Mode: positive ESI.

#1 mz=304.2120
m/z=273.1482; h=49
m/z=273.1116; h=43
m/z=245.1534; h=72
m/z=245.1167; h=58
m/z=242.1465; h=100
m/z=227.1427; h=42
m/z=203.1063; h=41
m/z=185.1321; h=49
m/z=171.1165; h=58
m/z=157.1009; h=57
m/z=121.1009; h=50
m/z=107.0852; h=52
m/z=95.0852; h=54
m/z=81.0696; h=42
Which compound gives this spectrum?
Likely formula C15H26O5 ([M+NH4]+, ion C15H30NO5+). This scan alone may not settle the call. Confidence 0.91. Retention time: 9.3 min.
Peak assignments: 185.1321 = C14H17+; 171.1165 = C13H15+; 157.1009 = C12H13+; 121.1009 = C9H13+; 107.0852 = C8H11+; 95.0852 = C7H11+; 81.0696 = C6H9+

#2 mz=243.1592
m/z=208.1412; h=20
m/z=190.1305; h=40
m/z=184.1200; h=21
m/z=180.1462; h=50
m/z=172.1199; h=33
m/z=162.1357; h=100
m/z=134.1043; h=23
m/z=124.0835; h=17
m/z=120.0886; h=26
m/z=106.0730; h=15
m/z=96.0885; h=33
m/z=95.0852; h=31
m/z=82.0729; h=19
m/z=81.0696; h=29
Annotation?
Tentative composition C13H23O4+. Some main peaks are unassigned, so the spectrum may be mixed. Retention time: 9.1 min.

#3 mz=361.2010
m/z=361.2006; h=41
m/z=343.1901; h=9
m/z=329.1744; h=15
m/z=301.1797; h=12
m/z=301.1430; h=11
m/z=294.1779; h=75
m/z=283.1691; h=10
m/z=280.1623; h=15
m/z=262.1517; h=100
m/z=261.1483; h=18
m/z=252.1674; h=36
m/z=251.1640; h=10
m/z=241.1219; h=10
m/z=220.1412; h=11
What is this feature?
Composition C21H29O5+; not identified further. This scan alone may not settle the call. Some main peaks are unassigned, so the spectrum may be mixed. Retention time: 9.2 min.

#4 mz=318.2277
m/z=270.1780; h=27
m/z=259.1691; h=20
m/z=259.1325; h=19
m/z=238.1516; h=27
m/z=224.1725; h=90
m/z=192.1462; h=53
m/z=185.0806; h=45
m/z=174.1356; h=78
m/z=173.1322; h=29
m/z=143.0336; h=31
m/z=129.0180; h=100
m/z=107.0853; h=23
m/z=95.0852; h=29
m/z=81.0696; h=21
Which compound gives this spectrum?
Composition C16H32NO5+; not identified further. This scan alone may not settle the call. Some main peaks are unassigned, so the spectrum may be mixed. Retention time: 9.3 min.

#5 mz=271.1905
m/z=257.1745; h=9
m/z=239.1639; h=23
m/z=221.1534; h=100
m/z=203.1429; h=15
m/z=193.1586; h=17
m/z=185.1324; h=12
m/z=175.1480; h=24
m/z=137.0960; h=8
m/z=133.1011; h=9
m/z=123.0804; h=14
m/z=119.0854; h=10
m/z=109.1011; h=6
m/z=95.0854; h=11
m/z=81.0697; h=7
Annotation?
Tentatively the lipid FA 14:2;O2 methyl ester (C15H26O4, [M+H]+). Confidence 0.53. Retention time: 9.3 min.
Peak assignments: 257.1745 = C14H25O4+; 239.1639 = C14H23O3+; 221.1534 = C14H21O2+; 203.1429 = C14H19O+; 193.1586 = C13H21O+; 185.1324 = C14H17+; 175.1480 = C13H19+; 137.0960 = C9H13O+; 133.1011 = C10H13+; 123.0804 = C8H11O+; 119.0854 = C9H11+; 109.1011 = C8H13+; 95.0854 = C7H11+; 81.0697 = C6H9+

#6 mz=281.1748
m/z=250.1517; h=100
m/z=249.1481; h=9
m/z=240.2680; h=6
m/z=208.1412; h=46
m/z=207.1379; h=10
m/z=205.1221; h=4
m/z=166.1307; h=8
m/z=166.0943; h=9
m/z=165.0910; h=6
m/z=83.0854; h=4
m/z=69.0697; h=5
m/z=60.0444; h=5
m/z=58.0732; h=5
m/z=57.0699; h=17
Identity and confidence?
Tentative composition C16H25O4+. Some main peaks are unassigned, so the spectrum may be mixed. Retention time: 9.2 min.

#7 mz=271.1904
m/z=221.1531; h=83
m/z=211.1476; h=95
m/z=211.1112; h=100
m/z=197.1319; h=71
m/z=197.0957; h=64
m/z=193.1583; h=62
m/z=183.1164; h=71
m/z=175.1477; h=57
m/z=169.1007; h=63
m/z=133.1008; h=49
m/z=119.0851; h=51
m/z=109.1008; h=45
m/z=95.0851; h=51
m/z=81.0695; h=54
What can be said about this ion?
Likely formula C15H26O4 ([M+H]+, ion C15H27O4+). This scan alone may not settle the call. Confidence 0.88. Retention time: 9.4 min.
Peak assignments: 221.1531 = C14H21O2+; 193.1583 = C13H21O+; 183.1164 = C14H15+; 175.1477 = C13H19+; 169.1007 = C13H13+; 133.1008 = C10H13+; 119.0851 = C9H11+; 109.1008 = C8H13+; 95.0851 = C7H11+; 81.0695 = C6H9+

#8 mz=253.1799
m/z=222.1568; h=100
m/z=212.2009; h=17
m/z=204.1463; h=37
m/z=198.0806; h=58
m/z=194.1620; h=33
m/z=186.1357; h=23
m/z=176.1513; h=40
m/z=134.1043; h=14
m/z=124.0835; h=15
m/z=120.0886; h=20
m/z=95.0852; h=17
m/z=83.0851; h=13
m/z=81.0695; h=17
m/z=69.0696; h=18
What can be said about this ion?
Composition C15H25O3+; not identified further. This scan alone may not settle the call. Some main peaks are unassigned, so the spectrum may be mixed. Retention time: 9.4 min.

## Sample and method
MS platform: Orbitrap Fusion Lumos
This injection: method: positive mode, MS2, Orbitrap Fusion Lumos; material: marine dissolved organic matter
Dataset: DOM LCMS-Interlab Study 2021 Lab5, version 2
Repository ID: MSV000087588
